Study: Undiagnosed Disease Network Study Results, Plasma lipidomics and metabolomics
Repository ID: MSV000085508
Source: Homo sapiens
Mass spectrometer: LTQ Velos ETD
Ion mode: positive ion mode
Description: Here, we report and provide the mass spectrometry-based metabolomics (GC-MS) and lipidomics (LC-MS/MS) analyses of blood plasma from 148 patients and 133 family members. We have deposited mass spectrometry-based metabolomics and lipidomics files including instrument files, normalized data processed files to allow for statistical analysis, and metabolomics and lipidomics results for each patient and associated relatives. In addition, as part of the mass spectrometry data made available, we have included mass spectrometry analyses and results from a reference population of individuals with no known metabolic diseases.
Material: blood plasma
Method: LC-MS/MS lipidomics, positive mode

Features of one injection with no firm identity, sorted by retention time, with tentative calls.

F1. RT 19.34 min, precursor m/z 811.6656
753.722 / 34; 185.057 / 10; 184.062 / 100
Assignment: Best ion formula, uncertain: C47H92N2O6P+. This scan alone may not settle the call.

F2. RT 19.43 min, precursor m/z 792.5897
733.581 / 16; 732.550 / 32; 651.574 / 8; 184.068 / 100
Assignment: Best ion formula, uncertain: C46H83NO7P+. This scan alone may not settle the call. Some main peaks are unassigned, so the spectrum may be mixed.

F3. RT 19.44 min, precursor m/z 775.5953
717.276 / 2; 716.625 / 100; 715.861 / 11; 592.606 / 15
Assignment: Best ion formula, uncertain: C42H84N2O8P+.

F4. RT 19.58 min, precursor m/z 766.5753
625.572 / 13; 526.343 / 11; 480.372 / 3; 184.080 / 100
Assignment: Best ion formula, uncertain: C44H81NO7P+. This scan alone may not settle the call. Some main peaks are unassigned, so the spectrum may be mixed.

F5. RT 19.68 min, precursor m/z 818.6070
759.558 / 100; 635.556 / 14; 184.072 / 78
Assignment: Ion C48H85NO7P+, likely [M+H]+ of C48H84NO7P; structure open. Likely class: Glycerophospholipids.
Assigned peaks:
- m/z 759.558 C45H78NO6P+•

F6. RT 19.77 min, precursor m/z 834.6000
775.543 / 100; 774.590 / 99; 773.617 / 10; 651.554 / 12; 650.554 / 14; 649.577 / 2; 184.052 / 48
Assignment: Best ion formula, uncertain: C48H85NO8P+. This scan alone may not settle the call.

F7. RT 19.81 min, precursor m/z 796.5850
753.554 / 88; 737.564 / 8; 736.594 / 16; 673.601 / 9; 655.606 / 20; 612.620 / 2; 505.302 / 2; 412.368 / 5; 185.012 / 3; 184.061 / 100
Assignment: Best ion formula, uncertain: C45H83NO8P+.
Assigned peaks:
- m/z 184.061 C8H10NO4+
- m/z 655.606 C44H79O3+

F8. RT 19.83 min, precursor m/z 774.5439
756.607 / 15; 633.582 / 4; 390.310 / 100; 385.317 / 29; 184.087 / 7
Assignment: Best ion formula, uncertain: C45H77NO7P+. This scan alone may not settle the call.
